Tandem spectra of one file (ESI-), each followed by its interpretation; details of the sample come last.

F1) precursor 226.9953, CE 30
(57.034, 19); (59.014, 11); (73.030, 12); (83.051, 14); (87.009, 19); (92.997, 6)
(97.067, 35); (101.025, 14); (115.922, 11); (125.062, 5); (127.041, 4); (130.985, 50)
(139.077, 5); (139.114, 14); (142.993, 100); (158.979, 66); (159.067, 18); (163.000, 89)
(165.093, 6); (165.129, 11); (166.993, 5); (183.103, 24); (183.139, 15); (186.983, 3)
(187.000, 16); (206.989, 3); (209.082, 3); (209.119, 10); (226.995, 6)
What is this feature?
Composition C5H2F7O2-; not identified further. Some main peaks are unassigned, so the spectrum may be mixed. The spectrum may be mixed. RT 26.2 min.

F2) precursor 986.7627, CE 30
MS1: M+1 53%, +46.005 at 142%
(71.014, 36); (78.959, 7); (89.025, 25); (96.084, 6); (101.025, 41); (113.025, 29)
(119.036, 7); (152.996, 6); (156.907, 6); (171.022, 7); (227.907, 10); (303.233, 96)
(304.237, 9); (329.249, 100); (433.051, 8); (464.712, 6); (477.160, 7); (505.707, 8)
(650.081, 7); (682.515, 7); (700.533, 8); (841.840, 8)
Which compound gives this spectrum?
Fragments with one fitting formula: 89.025 C3H5O3-, 71.014 C3H3O2-. RT 26.0 min.

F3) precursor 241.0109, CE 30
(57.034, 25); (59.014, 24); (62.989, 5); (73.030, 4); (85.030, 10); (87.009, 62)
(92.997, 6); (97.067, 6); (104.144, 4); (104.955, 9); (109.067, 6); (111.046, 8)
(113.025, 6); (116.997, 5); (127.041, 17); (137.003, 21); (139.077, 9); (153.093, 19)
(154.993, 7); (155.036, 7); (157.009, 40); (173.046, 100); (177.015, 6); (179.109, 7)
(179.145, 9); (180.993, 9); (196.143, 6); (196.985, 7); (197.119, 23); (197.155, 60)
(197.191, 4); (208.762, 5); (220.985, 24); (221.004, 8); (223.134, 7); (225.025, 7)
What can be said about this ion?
Best ion formula, uncertain: C6H4F7O2-. This spectrum alone may not be enough to confirm it. The spectrum may be mixed. RT 26.2 min.

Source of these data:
Source: Homo sapiens
Acquired on: Thermo Q Exactive Orbitrap
Preparation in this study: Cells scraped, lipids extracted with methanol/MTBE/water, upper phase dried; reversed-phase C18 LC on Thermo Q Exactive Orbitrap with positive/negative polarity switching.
Material: pancreatic cancer cells
Extract: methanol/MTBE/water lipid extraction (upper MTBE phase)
Strain: MiaPaCa-2
Sample: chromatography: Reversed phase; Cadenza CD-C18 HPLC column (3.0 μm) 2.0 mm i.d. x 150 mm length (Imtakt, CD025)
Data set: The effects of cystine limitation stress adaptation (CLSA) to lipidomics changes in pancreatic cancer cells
